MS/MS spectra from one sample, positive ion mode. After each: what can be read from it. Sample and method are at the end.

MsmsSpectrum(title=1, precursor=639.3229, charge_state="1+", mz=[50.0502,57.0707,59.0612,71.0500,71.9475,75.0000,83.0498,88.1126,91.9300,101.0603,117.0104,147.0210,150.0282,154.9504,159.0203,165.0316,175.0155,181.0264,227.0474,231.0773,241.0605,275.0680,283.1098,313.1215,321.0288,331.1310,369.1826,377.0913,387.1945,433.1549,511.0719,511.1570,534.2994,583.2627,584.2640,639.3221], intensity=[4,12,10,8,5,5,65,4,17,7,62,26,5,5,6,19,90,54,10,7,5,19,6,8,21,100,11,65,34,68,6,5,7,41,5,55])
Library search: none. No formula scored well. Mass differences fit C4H8 to 583.2627. Small ions: 59.0612 C2H7N2+, 57.0707 C4H9+. It comes off at 4.7 min.

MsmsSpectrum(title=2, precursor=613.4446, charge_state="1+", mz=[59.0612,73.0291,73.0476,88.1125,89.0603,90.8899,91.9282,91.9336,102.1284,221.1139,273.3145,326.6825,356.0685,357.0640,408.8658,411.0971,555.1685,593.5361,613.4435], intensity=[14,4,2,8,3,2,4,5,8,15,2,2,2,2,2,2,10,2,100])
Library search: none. No formula scored well. Small ions: 102.1284 C6H16N+, 89.0603 C4H9O2+, 88.1125 C5H14N+, 73.0291 C3H5O2+, 59.0612 C2H7N2+. Often a marker: 89.0603 (polyethylene glycol unit); isomers are possible. It comes off at 5.6 min.

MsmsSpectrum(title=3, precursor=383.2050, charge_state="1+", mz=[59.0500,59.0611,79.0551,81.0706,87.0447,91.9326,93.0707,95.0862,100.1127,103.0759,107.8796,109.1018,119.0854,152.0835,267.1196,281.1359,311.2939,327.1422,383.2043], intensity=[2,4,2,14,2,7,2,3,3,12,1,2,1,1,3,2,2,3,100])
Tentatively Tributyl citrate, CCCCOC(=O)CC(O)(CC(=O)OCCCC)C(=O)OCCCC (C18H32O7, [M+Na]+). This ion alone may not settle the call. (p = 0.63). It comes off at 5.9 min.
Peak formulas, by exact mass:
59.0500 C3H7O+
79.0551 C6H7+
81.0706 C6H9+
87.0447 C4H7O2+
93.0707 C7H9+
95.0862 C7H11+
103.0759 C5H11O2+
109.1018 C8H13+
119.0854 C9H11+
267.1196 C12H20NaO5+
281.1359 C13H22NaO5+
327.1422 C14H24NaO7+ loss of C4H8
383.2043 C18H32NaO7+ (precursor)

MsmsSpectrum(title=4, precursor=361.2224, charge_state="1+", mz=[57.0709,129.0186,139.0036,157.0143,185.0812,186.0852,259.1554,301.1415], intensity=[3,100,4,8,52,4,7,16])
Likely Tributyl citrate, CCCCOC(=O)CC(O)(CC(=O)OCCCC)C(=O)OCCCC or a close isomer (C18H32O7, [M+H]+). (p = 0.90). It comes off at 5.8 min.
Structure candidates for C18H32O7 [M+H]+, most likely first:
Tributyl citrate, CCCCOC(=O)CC(O)(CC(=O)OCCCC)C(=O)OCCCC 45%
tris(2-methylpropyl) 2-hydroxypropane-1,2,3-tricarboxylate, CC(C)COC(=O)CC(O)(CC(=O)OCC(C)C)C(=O)OCC(C)C 5%
other 50%
Peak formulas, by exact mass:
129.0186 C5H5O4+
157.0143 C6H5O5+
185.0812 C9H13O4+
259.1554 C13H23O5+

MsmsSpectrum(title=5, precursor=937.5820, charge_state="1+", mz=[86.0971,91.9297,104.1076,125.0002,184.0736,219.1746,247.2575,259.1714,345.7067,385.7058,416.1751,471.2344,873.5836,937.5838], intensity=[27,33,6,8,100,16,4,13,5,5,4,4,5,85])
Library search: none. No formula scored well. Small ions: 104.1076 C5H14NO+, 86.0971 C5H12N+. It comes off at 7.5 min.

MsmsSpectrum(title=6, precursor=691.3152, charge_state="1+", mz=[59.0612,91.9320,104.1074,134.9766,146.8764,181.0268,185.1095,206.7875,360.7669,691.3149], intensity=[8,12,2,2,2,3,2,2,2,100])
Tentative composition C34H54NaO9P2+. This ion alone may not settle the call. It comes off at 4.5 min.

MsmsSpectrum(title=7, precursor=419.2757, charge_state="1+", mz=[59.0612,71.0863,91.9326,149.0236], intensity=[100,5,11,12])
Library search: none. Formula candidates: C20H39N2O7+ (score 0.16, explains 74%). Small ions: 71.0863 C5H11+, 59.0612 C2H7N2+. It comes off at 8.2 min.

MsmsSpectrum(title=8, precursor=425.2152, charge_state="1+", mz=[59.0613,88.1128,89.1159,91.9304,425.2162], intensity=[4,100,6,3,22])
Tentatively 6-ethoxy-2,4-dimethylquinoline, CCOc1ccc2nc(C)cc(C)c2c1 (C13H15NO, [2M+Na]+). This ion alone may not settle the call. (p = 0.53). It comes off at 8.7 min.
Peak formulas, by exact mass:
88.1128 C5H14N+

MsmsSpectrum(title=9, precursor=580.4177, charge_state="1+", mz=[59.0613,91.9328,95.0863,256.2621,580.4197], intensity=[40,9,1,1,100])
The ion is C31H59NNaO7+. This ion alone may not settle the call. It comes off at 6.7 min.

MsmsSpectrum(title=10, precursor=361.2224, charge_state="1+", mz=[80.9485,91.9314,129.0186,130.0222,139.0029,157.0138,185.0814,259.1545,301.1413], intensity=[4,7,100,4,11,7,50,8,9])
Likely Tributyl citrate, CCCCOC(=O)CC(O)(CC(=O)OCCCC)C(=O)OCCCC or a close isomer (C18H32O7, [M+H]+). Likely class: Carboxylic acids and derivatives. (p = 0.89). It comes off at 6.1 min.
Structure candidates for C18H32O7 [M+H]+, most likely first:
Tributyl citrate, CCCCOC(=O)CC(O)(CC(=O)OCCCC)C(=O)OCCCC 44%
tris(2-methylpropyl) 2-hydroxypropane-1,2,3-tricarboxylate, CC(C)COC(=O)CC(O)(CC(=O)OCC(C)C)C(=O)OCC(C)C 5%
other 51%
Peak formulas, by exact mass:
129.0186 C5H5O4+
157.0138 C6H5O5+
185.0814 C9H13O4+
259.1545 C13H23O5+

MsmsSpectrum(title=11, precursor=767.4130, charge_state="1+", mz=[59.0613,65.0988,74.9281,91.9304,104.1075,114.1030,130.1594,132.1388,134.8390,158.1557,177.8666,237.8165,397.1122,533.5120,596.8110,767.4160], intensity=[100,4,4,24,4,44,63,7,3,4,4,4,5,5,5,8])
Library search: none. No formula scored well. Small ions: 132.1388 C7H18NO+, 130.1594 C8H20N+, 59.0613 C2H7N2+. It comes off at 4.2 min.

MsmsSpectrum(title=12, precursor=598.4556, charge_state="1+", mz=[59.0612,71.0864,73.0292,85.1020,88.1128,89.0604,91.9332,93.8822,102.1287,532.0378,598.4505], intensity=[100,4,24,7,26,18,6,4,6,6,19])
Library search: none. No formula scored well. Small ions: 102.1287 C6H16N+, 89.0604 C4H9O2+, 88.1128 C5H14N+, 85.1020 C6H13+, 73.0292 C3H5O2+, 59.0612 C2H7N2+. Often a marker: 89.0604 (polyethylene glycol unit); isomers are possible. It comes off at 4.6 min.

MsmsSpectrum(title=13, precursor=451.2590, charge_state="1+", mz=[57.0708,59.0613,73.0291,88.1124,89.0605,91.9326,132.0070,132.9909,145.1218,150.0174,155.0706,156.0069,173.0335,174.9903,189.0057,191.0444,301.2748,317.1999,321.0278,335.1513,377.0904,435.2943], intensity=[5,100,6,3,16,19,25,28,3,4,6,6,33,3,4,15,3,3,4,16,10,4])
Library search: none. No formula scored well. Small ions: 89.0605 C4H9O2+, 73.0291 C3H5O2+, 59.0613 C2H7N2+. Often a marker: 89.0605 (polyethylene glycol unit); isomers are possible. It comes off at 4.7 min.

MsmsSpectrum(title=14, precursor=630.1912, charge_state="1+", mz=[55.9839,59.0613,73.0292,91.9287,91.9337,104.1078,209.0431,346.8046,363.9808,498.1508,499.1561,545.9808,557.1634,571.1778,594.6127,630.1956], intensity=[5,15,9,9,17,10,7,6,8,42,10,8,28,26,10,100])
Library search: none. No formula scored well. Mass differences fit C5H8O4 to 498.1508. Small ions: 104.1078 C5H14NO+, 73.0292 C3H5O2+, 59.0613 C2H7N2+. Often a marker: 104.1078 (choline); isomers are possible. It comes off at 5.2 min.

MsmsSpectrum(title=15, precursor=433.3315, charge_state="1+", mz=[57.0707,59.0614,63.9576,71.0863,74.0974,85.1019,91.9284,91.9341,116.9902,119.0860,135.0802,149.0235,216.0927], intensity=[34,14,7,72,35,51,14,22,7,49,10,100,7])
Ion C27H45O4+, likely [M+H]+ of C27H44O4; structure open. (p = 0.87). It comes off at 8.2 min.
Structure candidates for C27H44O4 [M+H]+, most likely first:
CC(C)CCCCCCCOC(=O)c1ccccc1C(=O)OCCCCCCC(C)C 14%
2-O-decyl 1-O-nonyl benzene-1,2-dicarboxylate, CCCCCCCCCCOC(=O)c1ccccc1C(=O)OCCCCCCCCC 9%
other 77%
Peak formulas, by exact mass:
57.0707 C4H9+
71.0863 C5H11+
85.1019 C6H13+
119.0860 C9H11+
135.0802 C9H11O+
149.0235 C8H5O3+

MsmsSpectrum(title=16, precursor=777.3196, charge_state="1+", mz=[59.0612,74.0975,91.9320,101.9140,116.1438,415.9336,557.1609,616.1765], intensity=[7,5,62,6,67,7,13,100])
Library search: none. No formula scored well. Small ions: 116.1438 C7H18N+, 59.0612 C2H7N2+. It comes off at 6.0 min.

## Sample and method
Organism: Homo sapiens
Mass spectrometer: Q-Exactive
Preparation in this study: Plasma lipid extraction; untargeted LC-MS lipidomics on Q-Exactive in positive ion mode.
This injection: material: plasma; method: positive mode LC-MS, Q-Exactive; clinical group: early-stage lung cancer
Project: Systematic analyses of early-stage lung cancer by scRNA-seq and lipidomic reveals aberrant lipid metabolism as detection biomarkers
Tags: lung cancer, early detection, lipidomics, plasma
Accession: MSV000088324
